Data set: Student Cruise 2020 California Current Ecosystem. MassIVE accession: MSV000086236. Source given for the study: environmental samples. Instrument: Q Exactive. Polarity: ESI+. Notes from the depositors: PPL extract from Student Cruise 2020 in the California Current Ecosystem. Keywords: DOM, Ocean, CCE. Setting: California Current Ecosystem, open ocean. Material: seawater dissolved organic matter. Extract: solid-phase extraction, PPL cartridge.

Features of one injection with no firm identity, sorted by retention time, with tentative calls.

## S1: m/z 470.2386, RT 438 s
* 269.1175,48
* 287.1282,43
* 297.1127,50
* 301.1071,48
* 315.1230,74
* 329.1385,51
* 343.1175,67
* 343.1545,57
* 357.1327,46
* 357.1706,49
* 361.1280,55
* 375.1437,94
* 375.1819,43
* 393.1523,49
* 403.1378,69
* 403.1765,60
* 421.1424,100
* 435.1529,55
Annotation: Likely formula C23H32O9 ([M+NH4]+, ion C23H36NO9+). Some main peaks are unassigned, so the spectrum may be mixed.

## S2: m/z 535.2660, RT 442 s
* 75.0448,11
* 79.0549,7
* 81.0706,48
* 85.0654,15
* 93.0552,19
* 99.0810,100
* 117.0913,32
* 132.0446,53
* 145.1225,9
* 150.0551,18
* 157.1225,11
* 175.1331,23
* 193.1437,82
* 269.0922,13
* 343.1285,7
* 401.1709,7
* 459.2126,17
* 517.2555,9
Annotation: Likely formula C27H38N2O9 ([M+H]+, ion C27H39N2O9+).
Fragment ions: 517.2555 C27H37N2O8+ (loss of H2O); 401.1709 C21H25N2O6+; 269.0922 C15H13N2O3+; 193.1437 C9H21O4+; 175.1331 C9H19O3+; 157.1225 C9H17O2+; 150.0551 C8H8NO2+; 145.1225 C8H17O2+; 132.0446 C8H6NO+; 117.0913 C6H13O2+; 99.0810 C6H11O+; 93.0552 C3H9O3+; 85.0654 C5H9O+; 81.0706 C6H9+; 79.0549 C6H7+; 75.0448 C3H7O2+

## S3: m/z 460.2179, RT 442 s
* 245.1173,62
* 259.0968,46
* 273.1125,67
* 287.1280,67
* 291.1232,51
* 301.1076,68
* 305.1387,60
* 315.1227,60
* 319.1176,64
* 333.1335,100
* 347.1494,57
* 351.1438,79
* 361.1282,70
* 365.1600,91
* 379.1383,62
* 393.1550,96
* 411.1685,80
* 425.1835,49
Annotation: Likely formula C21H30O10 ([M+NH4]+, ion C21H34NO10+).

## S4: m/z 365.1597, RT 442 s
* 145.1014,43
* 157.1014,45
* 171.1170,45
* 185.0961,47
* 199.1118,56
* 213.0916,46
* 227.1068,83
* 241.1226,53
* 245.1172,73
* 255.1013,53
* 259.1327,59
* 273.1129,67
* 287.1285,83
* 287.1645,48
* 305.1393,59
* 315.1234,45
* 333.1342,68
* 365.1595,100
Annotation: Likely formula C19H24O7 ([M+H]+, ion C19H25O7+).
Fragment ions: 365.1595 C19H25O7+ precursor; 333.1342 C18H21O6+ (loss of CH4O); 315.1234 C18H19O5+ (loss of CH6O2); 305.1393 C17H21O5+ (loss of C2H4O2); 287.1645 C18H23O3+ (loss of CH2O4); 287.1285 C17H19O4+ (loss of C2H6O3); 273.1129 C16H17O4+ (loss of C3H8O3); 245.1172 C15H17O3+; 241.1226 C16H17O2+; 227.1068 C15H15O2+; 213.0916 C14H13O2+; 199.1118 C14H15O+; 185.0961 C13H13O+; 171.1170 C13H15+; 157.1014 C12H13+; 145.1014 C11H13+

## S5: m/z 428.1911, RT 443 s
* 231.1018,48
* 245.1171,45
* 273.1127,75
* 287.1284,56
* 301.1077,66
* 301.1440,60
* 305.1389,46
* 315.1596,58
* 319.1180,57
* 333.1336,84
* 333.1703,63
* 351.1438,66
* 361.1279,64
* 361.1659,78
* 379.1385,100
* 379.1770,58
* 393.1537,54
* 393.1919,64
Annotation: Likely formula C20H26O9 ([M+NH4]+, ion C20H30NO9+).
Fragment ions: 333.1703 C19H25O5+ (loss of CH5NO4); 333.1336 C18H21O6+ (loss of C2H9NO3); 319.1180 C17H19O6+; 315.1596 C19H23O4+; 305.1389 C17H21O5+; 301.1440 C18H21O4+; 301.1077 C17H17O5+; 287.1284 C17H19O4+; 245.1171 C15H17O3+; 231.1018 C14H15O3+

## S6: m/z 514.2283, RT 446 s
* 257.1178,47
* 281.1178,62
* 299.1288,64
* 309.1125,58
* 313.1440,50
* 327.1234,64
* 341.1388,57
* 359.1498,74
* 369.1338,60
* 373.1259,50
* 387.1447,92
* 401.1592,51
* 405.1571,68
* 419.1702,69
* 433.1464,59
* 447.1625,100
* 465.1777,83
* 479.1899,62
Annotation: Likely formula C24H32O11 ([M+NH4]+, ion C24H36NO11+).

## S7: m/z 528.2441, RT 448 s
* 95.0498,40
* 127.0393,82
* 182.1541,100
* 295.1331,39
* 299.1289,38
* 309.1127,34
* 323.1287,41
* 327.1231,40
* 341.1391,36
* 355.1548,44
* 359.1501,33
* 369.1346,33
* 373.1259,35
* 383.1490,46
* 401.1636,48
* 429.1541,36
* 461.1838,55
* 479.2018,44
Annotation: Tentative composition C25H38NO11+. This ion alone may not settle the call.

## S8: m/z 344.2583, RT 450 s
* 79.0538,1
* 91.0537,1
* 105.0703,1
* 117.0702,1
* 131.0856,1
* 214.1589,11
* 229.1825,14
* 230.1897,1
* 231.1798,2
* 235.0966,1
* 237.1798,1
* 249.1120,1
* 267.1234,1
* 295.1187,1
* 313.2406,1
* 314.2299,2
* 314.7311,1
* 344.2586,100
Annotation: Likely formula C22H33NO2 ([M+H]+, ion C22H34NO2+).
Fragment ions: 344.2586 C22H34NO2+ precursor; 229.1825 C16H23N+•; 214.1589 C15H20N+; 131.0856 C10H11+; 117.0702 C9H9+; 105.0703 C8H9+; 91.0537 C7H7+; 79.0538 C6H7+

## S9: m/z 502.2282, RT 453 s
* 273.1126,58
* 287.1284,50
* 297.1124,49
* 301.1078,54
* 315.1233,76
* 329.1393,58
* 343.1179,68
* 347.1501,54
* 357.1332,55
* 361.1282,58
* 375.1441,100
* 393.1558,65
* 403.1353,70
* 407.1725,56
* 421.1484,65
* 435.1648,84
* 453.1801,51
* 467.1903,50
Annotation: Likely calcium adduct ion: CaC18H39N4O8Na+.

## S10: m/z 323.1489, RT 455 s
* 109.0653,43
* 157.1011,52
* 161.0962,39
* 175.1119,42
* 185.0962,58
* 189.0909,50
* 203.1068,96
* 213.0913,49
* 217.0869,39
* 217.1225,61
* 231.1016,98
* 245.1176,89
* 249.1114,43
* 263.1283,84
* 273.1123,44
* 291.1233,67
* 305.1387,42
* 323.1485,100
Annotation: Likely formula C17H22O6 ([M+H]+, ion C17H23O6+).
Fragment ions: 323.1485 C17H23O6+ precursor; 305.1387 C17H21O5+ (loss of H2O); 291.1233 C16H19O5+ (loss of CH4O); 273.1123 C16H17O4+ (loss of CH6O2); 263.1283 C15H19O4+ (loss of C2H4O2); 245.1176 C15H17O3+ (loss of C2H6O3); 231.1016 C14H15O3+ (loss of C3H8O3); 217.1225 C14H17O2+; 217.0869 C13H13O3+; 213.0913 C14H13O2+; 203.1068 C13H15O2+; 189.0909 C12H13O2+; 185.0962 C13H13O+; 175.1119 C12H15O+; 161.0962 C11H13O+; 157.1011 C12H13+; 109.0653 C7H9O+

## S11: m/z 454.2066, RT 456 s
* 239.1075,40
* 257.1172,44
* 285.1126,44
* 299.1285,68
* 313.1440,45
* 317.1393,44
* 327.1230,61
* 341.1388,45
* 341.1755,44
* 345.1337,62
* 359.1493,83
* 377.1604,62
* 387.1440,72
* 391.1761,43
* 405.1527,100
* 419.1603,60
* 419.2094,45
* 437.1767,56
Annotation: Likely formula C22H28O9 ([M+NH4]+, ion C22H32NO9+).
Fragment ions: 391.1761 C21H27O7+ (loss of CH5NO2); 387.1440 C21H23O7+ (loss of CH9NO2); 377.1604 C20H25O7+ (loss of C2H7NO2); 359.1493 C20H23O6+ (loss of C2H9NO3); 345.1337 C19H21O6+; 341.1755 C21H25O4+; 341.1388 C20H21O5+; 327.1230 C19H19O5+; 317.1393 C18H21O5+; 313.1440 C19H21O4+; 257.1172 C16H17O3+; 239.1075 C16H15O2+

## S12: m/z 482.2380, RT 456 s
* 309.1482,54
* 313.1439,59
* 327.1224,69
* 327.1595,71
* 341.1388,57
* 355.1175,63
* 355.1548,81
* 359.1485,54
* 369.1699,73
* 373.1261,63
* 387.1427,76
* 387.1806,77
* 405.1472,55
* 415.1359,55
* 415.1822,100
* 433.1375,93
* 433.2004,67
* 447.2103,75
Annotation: Likely formula C24H32O9 ([M+NH4]+, ion C24H36NO9+). Some main peaks are unassigned, so the spectrum may be mixed.

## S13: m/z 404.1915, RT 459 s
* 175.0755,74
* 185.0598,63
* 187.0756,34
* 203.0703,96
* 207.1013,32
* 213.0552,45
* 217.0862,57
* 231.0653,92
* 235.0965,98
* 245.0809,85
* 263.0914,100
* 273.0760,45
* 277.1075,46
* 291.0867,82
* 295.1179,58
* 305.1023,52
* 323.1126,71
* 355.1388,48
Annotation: Likely calcium adduct ion: CaC12H34N3O9+.

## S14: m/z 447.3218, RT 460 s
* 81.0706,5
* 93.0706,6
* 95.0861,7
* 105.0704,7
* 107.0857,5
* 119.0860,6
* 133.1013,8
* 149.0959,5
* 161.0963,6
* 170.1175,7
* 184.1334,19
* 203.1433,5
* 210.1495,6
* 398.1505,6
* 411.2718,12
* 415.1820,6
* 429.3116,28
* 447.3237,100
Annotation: Ion formula C26H43N2O4+; adduct and structure open. A better scan would help confirm this.
Fragment ions: 447.3237 C26H43N2O4+ precursor; 429.3116 C26H41N2O3+ (loss of H2O); 210.1495 C12H20NO2+; 203.1433 C14H19O+; 184.1334 C10H18NO2+; 170.1175 C9H16NO2+; 161.0963 C11H13O+; 149.0959 C10H13O+; 133.1013 C10H13+; 119.0860 C9H11+; 107.0857 C8H11+; 105.0704 C8H9+; 95.0861 C7H11+; 93.0706 C7H9+; 81.0706 C6H9+

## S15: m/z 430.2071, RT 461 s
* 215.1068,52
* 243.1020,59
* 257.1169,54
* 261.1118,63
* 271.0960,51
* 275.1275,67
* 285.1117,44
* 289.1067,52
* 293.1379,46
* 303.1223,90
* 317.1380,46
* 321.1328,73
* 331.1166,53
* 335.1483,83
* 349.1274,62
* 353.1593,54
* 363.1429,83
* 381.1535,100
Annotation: Likely formula C20H28O9 ([M+NH4]+, ion C20H32NO9+).

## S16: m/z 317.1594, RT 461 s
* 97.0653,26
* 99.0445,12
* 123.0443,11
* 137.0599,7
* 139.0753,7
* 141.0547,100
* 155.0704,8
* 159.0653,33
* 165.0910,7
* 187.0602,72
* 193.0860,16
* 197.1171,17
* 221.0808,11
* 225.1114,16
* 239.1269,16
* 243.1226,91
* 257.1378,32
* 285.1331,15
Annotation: Likely formula C15H24O7 ([M+H]+, ion C15H25O7+).
Fragment ions: 243.1226 C12H19O5+ (loss of C3H6O2); 221.0808 C12H13O4+ (loss of C3H12O3); 197.1171 C11H17O3+; 187.0602 C8H11O5+; 165.0910 C10H13O2+; 159.0653 C7H11O4+; 155.0704 C8H11O3+; 141.0547 C7H9O3+; 139.0753 C8H11O2+; 137.0599 C8H9O2+; 123.0443 C7H7O2+; 99.0445 C5H7O2+; 97.0653 C6H9O+

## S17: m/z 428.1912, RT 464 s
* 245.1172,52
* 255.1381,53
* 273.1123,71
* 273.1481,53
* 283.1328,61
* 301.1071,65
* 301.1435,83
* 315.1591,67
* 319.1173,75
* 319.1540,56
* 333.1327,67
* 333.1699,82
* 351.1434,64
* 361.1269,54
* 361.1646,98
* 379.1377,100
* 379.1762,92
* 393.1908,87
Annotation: Likely formula C20H26O9 ([M+NH4]+, ion C20H30NO9+).

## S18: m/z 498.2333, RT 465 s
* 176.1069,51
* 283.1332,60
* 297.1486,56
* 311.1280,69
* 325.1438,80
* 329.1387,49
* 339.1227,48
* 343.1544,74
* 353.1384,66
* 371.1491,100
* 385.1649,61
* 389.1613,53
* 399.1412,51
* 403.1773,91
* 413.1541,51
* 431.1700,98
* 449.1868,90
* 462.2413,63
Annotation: Tentative composition C24H36NO10+.

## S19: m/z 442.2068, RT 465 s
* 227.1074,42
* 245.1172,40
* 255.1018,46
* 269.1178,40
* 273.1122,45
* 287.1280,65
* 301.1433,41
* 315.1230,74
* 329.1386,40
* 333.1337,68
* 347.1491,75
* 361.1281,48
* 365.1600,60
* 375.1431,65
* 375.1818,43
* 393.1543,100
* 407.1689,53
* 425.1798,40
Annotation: Likely formula C21H28O9 ([M+NH4]+, ion C21H32NO9+).
Fragment ions: 365.1600 C19H25O7+ (loss of C2H7NO2); 347.1491 C19H23O6+ (loss of C2H9NO3); 333.1337 C18H21O6+; 329.1386 C19H21O5+; 315.1230 C18H19O5+; 245.1172 C15H17O3+; 227.1074 C15H15O2+

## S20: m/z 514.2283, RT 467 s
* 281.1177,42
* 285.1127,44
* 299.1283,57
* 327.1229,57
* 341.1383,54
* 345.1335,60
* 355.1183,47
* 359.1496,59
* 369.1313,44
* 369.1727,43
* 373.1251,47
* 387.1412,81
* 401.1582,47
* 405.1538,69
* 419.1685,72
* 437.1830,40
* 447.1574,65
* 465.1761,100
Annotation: Likely formula C24H32O11 ([M+NH4]+, ion C24H36NO11+).

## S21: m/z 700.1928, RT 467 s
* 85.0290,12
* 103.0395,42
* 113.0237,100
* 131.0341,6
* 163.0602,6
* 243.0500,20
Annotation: Likely formula C26H34O21 ([M+NH4]+, ion C26H38NO21+). Likely class: Carboxylic acids and derivatives.
Fragment ions: 243.0500 C10H11O7+; 163.0602 C6H11O5+; 131.0341 C5H7O4+; 113.0237 C5H5O3+; 103.0395 C4H7O3+; 85.0290 C4H5O2+

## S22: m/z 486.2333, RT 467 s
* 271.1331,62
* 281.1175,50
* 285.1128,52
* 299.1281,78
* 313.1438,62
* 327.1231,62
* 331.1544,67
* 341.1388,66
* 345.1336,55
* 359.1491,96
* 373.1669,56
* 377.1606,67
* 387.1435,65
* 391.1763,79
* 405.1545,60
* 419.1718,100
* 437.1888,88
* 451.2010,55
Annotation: Likely formula C23H32O10 ([M+NH4]+, ion C23H36NO10+).

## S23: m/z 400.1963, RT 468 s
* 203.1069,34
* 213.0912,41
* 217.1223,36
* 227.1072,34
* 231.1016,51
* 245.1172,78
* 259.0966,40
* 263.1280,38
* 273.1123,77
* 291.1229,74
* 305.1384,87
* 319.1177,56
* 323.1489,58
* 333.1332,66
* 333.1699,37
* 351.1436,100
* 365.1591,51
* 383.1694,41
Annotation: Likely formula C19H26O8 ([M+NH4]+, ion C19H30NO8+).
Fragment ions: 319.1177 C17H19O6+ (loss of C2H11NO2); 305.1384 C17H21O5+ (loss of C2H9NO3); 291.1229 C16H19O5+; 273.1123 C16H17O4+; 263.1280 C15H19O4+; 217.1223 C14H17O2+; 213.0912 C14H13O2+; 203.1069 C13H15O2+

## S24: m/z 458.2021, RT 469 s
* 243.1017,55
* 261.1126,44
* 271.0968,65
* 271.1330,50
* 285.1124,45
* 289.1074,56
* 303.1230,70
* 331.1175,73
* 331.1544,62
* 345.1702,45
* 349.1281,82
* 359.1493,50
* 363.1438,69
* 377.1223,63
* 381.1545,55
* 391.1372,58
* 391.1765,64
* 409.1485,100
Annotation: Likely formula C21H28O10 ([M+NH4]+, ion C21H32NO10+).

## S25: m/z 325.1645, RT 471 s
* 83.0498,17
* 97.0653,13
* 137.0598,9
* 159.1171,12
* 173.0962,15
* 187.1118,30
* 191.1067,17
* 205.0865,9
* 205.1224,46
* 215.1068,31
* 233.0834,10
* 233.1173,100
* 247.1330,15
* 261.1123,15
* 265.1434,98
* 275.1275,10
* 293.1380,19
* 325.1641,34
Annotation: Likely formula C17H24O6 ([M+H]+, ion C17H25O6+).
Fragment ions: 325.1641 C17H25O6+ precursor; 265.1434 C15H21O4+ (loss of C2H4O2); 261.1123 C15H17O4+ (loss of C2H8O2); 247.1330 C15H19O3+ (loss of C2H6O3); 233.1173 C14H17O3+ (loss of C3H8O3); 215.1068 C14H15O2+; 205.1224 C13H17O2+; 205.0865 C12H13O3+; 191.1067 C12H15O2+; 187.1118 C13H15O+; 173.0962 C12H13O+; 159.1171 C12H15+; 137.0598 C8H9O2+; 97.0653 C6H9O+; 83.0498 C5H7O+
